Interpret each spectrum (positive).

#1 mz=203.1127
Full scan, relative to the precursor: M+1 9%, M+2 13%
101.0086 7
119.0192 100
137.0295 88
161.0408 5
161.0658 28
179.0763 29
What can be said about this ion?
Likely magnesium adduct ion: MgC8H19O4+. Observed at 1.0 min.

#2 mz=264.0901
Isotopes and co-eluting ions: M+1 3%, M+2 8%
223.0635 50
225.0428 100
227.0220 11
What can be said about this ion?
Likely siloxane background ion. Observed at 1.1 min.

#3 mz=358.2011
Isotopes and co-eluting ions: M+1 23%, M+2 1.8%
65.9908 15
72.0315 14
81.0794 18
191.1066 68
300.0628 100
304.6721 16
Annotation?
Ion formula probably C21H28NO4+. Some main peaks are unassigned, so the spectrum may be mixed. Observed at 1.1 min.

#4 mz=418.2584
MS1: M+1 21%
67.8928 22
112.9200 25
135.0807 43 C9H11O+
191.1066 100 C12H15O2+
209.1174 49 C12H17O3+
238.8789 27
265.8989 25
Best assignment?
Ion formula probably C24H36NO5+. Class: Benzene and substituted derivatives. Observed at 1.1 min.
Chance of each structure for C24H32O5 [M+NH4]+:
  CC(C)OCC(O)COc1ccc(C(C)(C)c2ccc(OCC3CO3)cc2)cc1 (in silico), p=14%
  none of these, p=86%

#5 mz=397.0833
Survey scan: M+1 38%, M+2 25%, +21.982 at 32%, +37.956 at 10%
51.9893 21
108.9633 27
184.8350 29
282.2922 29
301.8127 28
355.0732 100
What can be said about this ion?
Likely siloxane background ion. A better scan would help confirm this. Observed at 1.1 min.

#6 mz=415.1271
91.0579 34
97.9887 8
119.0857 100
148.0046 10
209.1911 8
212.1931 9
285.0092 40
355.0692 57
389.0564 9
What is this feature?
Likely siloxane background ion. The spectrum may be mixed. Observed at 1.1 min.

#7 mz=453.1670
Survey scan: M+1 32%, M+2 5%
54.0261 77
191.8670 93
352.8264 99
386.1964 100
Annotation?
Ion formula probably C24H30KO6+. This ion alone may not settle the call. Some main peaks are unassigned, so the spectrum may be mixed. Observed at 1.1 min.

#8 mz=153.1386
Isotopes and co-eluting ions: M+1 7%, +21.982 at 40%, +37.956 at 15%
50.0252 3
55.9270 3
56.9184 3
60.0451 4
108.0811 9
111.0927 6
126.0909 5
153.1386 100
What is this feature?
Ion formula probably C9H17N2+. Observed at 1.1 min.

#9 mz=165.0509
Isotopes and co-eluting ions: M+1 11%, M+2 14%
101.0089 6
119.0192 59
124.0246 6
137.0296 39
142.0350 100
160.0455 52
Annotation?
Likely magnesium adduct ion: MgC6H9N2O2+. Observed at 1.1 min.

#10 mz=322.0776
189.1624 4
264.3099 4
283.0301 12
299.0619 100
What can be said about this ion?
Likely siloxane background ion. A better scan would help confirm this. Observed at 1.1 min.

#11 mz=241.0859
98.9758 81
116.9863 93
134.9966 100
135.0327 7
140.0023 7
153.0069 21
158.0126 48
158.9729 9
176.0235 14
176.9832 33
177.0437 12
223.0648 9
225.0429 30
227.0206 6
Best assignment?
Likely calcium adduct ion: CaC9H17N2O3+. The spectrum may be mixed. Observed at 1.1 min.

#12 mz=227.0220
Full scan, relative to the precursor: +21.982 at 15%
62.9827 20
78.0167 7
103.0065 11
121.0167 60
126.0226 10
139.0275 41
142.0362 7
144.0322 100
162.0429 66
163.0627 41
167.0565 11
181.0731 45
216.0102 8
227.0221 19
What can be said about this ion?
Likely siloxane background ion. A better scan would help confirm this. Observed at 1.1 min.

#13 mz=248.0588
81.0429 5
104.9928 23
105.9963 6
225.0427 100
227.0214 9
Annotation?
Likely siloxane background ion. Observed at 1.1 min.

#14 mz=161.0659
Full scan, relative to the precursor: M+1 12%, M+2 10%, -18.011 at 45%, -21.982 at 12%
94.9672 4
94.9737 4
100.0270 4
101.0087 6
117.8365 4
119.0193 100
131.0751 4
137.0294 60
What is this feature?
Likely magnesium adduct ion: MgC5H13O4+. Observed at 1.1 min.

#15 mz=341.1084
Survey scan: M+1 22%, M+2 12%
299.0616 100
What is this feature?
Likely siloxane background ion. Observed at 1.1 min.

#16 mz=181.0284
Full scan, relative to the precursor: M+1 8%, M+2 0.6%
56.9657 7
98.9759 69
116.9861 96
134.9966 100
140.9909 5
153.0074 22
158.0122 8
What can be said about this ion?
Likely calcium adduct ion: CaC9H10Na+. Observed at 1.1 min.

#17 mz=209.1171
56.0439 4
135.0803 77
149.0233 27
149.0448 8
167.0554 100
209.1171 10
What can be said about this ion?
Composition C12H17O3+; not identified further. May be an in-source fragment. Some main peaks are unassigned, so the spectrum may be mixed. The spectrum may be mixed. Observed at 1.1 min.

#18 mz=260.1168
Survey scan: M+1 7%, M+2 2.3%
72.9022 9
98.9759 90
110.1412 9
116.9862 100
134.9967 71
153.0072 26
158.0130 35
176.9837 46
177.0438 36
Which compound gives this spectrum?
Likely calcium adduct ion: CaC10H22NO4+. Observed at 1.1 min.

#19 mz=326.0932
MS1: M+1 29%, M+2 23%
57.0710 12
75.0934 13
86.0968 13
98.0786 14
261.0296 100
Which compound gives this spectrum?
Unassigned. Observed at 1.1 min.

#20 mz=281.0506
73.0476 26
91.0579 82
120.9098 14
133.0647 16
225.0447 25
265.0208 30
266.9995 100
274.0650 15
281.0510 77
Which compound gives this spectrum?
Likely siloxane background ion. Observed at 1.2 min.

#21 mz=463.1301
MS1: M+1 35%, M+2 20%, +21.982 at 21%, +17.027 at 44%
91.0581 55 C4H11S+
99.0519 18
112.8914 16
167.0555 64
186.9191 15
223.0635 81
225.0432 55
285.0091 16 C12H6F3NO2S+•
299.0616 100
310.2668 16
359.0261 23 C18H8F3NO2S+•
What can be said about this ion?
Ion formula probably C23H22F3N2O3S+. Observed at 1.2 min.

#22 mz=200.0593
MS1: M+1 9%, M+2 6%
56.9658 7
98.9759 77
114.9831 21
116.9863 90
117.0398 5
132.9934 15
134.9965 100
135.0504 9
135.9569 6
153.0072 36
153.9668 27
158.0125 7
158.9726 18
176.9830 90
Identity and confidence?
Likely calcium adduct ion: CaC8H13N2Na+. Observed at 1.2 min.

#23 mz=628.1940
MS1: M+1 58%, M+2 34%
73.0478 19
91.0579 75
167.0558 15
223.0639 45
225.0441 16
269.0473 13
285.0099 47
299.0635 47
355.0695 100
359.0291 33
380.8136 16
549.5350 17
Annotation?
Likely siloxane background ion. Observed at 1.2 min.

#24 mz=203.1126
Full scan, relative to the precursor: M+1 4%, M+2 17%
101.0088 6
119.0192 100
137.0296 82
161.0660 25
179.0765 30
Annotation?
Likely magnesium adduct ion: MgC8H19O4+. Observed at 1.2 min.

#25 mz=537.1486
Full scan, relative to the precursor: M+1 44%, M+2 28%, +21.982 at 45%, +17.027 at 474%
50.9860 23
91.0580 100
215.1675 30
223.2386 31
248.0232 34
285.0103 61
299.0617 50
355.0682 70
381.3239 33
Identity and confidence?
Likely siloxane background ion. Observed at 1.2 min.

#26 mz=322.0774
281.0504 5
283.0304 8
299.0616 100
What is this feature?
Likely siloxane background ion. Observed at 1.2 min.

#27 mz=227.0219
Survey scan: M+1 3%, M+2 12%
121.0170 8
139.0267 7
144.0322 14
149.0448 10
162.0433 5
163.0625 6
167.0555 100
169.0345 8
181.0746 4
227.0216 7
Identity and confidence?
Likely siloxane background ion. Observed at 1.3 min.

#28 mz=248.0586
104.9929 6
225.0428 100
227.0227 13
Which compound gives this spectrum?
Likely siloxane background ion. Observed at 1.3 min.

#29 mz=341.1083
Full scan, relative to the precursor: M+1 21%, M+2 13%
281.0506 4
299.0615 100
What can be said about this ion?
Likely siloxane background ion. Observed at 1.3 min.

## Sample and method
Sample origin: Homo sapiens
Instrument: Thermo Scientific Q Exactive Orbitrap
Method: lipidomics positive mode
Time: run-in end (before transplantation)
Clinical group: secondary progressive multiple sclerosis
Material: cerebrospinal fluid
Treatment: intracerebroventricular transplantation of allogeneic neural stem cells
Run details: time group: REND
Project: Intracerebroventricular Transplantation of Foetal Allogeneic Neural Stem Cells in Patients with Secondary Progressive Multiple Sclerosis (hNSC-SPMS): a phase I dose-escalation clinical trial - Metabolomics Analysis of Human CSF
